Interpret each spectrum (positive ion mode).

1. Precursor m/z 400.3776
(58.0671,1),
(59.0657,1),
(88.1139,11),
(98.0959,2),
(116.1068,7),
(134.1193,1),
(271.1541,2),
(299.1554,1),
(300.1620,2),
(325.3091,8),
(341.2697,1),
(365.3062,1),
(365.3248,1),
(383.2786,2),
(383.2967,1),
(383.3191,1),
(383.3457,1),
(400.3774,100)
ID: Composition C24H50NO3+; not identified further. This scan alone may not settle the call. Observed at 4.2 min.

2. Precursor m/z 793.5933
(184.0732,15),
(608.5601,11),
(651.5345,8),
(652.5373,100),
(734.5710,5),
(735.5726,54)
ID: Likely the lipid PC O-38:6 (C46H82NO7P, [M+H]+). The selected precursor is its M+1 isotope peak. Confidence 0.78. Observed at 6.4 min.

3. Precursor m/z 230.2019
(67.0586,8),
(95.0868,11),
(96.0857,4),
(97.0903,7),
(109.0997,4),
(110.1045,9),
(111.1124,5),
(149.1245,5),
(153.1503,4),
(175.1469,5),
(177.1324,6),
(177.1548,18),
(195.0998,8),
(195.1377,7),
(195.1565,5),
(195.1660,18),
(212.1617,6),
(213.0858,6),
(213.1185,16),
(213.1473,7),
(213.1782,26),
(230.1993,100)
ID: Neutral losses: H2O + NH3 to 195.1660. Observed at 3.0 min.

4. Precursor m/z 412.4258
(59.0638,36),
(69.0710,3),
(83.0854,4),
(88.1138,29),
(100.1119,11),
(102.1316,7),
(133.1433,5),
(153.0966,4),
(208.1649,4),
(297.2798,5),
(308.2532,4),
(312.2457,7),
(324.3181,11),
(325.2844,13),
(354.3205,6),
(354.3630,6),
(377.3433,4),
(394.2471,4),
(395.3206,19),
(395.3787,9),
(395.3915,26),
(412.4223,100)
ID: Low-mass fragments fit 100.1119 C6H14N+, 83.0854 C6H11+. Observed at 5.0 min.

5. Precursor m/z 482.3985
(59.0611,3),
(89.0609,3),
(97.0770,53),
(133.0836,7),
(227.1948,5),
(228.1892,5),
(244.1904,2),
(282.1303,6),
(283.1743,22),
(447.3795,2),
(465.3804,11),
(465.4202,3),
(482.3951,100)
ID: Low-mass fragments fit 97.0770 C5H9N2+, 59.0611 C2H7N2+. Observed at 2.9 min.

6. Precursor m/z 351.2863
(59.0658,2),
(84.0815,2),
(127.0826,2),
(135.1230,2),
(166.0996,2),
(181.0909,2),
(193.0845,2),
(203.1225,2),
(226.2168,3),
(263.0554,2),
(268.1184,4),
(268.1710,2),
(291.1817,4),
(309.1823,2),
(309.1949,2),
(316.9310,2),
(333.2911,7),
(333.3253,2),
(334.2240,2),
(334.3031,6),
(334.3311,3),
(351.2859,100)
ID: Low-mass fragments fit 84.0815 C5H10N+. Commonly read as 84.0815 (lysine or pipecolate immonium), though other structures fit. Observed at 3.9 min.

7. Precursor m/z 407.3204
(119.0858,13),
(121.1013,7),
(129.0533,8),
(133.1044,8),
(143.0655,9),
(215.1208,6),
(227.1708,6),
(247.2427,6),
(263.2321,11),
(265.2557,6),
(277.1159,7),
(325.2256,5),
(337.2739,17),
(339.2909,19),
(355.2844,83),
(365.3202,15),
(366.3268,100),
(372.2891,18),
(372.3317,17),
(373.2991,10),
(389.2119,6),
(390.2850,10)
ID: Low-mass fragments fit 121.1013 C9H13+, 119.0858 C9H11+. Observed at 3.7 min.

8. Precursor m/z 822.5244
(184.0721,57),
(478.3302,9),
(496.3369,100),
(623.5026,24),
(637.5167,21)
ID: Likely formula C45H76NO10P ([M+H]+, ion C45H77NO10P+). Confidence 0.78. Observed at 5.5 min.

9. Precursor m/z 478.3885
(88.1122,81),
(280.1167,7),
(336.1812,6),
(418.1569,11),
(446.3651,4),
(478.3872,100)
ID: Ion formula probably C29H52NO4+. This scan alone may not settle the call. Confidence 0.84. Observed at 5.3 min.

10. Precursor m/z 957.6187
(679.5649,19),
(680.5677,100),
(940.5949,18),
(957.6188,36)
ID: Neutral losses: NH3 to 940.5949. Ion formula probably C51H91NO13P+. The selected precursor is its M+1 isotope peak. Confidence 0.72. Observed at 6.2 min.

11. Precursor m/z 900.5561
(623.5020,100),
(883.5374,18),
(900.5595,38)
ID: Likely formula C47H79O13P ([M+NH4]+, ion C47H83NO13P+). Likely class: Glycerophospholipids. Confidence 0.90. Observed at 5.3 min.

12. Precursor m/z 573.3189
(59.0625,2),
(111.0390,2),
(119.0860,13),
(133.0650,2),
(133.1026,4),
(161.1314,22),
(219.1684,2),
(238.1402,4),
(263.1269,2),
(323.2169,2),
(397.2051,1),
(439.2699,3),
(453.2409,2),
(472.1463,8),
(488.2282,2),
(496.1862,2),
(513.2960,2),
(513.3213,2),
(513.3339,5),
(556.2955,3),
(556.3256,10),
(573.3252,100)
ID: Neutral losses: C2H4O2 to 513.2960. Low-mass fragments fit 119.0860 C9H11+. Observed at 3.1 min.

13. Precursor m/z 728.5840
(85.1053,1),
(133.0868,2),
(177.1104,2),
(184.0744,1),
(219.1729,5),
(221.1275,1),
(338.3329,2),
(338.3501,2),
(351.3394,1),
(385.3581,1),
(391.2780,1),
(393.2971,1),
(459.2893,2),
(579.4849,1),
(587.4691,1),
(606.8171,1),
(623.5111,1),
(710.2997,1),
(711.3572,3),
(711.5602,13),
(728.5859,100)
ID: Neutral losses: NH3 to 711.5602. Low-mass fragments fit 133.0868 C6H13O3+. Commonly read as 133.0868 (polyethylene glycol unit), though other structures fit. Observed at 4.1 min.

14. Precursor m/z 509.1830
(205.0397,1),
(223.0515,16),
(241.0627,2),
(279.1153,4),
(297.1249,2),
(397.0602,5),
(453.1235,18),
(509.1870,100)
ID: Likely metal adduct ion. Confidence 0.66. Observed at 4.7 min.

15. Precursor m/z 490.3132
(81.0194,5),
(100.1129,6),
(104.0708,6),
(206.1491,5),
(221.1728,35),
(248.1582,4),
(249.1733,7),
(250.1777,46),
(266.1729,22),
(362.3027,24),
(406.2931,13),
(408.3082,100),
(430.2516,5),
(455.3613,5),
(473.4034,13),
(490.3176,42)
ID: Low-mass fragments fit 104.0708 C4H10NO2+, 100.1129 C6H14N+. Observed at 3.0 min.

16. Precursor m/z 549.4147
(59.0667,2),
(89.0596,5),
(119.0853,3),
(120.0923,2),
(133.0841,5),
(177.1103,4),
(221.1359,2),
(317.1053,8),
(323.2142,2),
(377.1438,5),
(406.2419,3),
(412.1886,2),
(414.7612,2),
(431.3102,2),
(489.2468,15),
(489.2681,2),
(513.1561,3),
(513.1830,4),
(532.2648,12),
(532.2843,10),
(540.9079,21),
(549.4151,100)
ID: Low-mass fragments fit 119.0853 C9H11+, 89.0596 C4H9O2+. Commonly read as 89.0596 (polyethylene glycol unit), though other structures fit. Observed at 3.7 min.

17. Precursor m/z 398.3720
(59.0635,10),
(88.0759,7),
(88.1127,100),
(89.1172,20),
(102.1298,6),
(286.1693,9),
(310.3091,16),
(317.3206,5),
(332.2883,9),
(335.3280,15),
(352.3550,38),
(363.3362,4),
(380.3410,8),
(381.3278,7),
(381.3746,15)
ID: Low-mass fragments fit 88.1127 C5H14N+, 88.0759 C4H10NO+. Candidate ion formulas, none certain: C23H48N3O2+ (52% of fragment height). Observed at 3.5 min.

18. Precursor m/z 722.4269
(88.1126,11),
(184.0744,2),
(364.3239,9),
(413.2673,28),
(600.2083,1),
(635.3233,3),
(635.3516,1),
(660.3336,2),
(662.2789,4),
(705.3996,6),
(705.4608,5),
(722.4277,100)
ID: Neutral losses: NH3 to 705.3996. Low-mass fragments fit 88.1126 C5H14N+. Observed at 3.7 min.

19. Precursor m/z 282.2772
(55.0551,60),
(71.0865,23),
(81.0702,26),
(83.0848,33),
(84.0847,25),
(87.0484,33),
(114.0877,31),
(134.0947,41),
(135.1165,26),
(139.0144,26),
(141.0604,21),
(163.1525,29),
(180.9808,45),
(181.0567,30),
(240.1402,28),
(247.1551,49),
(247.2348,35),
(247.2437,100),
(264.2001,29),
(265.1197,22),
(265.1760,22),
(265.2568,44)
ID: Low-mass fragments fit 83.0848 C6H11+, 81.0702 C6H9+, 71.0865 C5H11+, 55.0551 C4H7+. Observed at 4.4 min.

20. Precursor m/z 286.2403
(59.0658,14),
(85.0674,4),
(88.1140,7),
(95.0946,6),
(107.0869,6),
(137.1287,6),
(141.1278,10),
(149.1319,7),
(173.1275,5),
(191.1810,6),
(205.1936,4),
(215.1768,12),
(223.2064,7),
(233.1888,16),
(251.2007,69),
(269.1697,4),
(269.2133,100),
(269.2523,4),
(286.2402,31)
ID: Neutral losses: NH3 to 269.2133. Observed at 4.9 min.

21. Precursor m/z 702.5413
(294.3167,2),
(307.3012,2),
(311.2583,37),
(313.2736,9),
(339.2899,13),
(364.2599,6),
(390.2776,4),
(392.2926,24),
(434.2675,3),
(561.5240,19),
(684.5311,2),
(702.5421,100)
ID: Neutral losses: C2H8NO4P to 561.5240. Peaks explained: 561.5240 C37H69O3+, 392.2926 C20H43NO4P+, 311.2583 C19H35O3+. A weak lead: PE O-34:2, C39H76NO7P, [M+H]+. Confidence 0.51. Observed at 7.2 min.

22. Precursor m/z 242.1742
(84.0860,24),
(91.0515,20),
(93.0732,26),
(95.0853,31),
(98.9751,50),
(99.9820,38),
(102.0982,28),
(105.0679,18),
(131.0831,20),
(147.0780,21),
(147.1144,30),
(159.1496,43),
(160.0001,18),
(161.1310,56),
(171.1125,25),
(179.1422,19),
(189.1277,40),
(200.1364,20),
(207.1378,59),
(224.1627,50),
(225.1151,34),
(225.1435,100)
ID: Neutral losses: H2O to 224.1627, H2O + NH3 to 207.1378. Low-mass fragments fit 95.0853 C7H11+. Observed at 3.0 min.

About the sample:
Run type: pooled QC
Dataset: Metabolomics Workbench ST000819 - GNPS - Looking for changes in lipid levels with knock out of ACADM (shACADM) (part II)
Tags: Metabolomics Workbench, ST000819, MS analysis
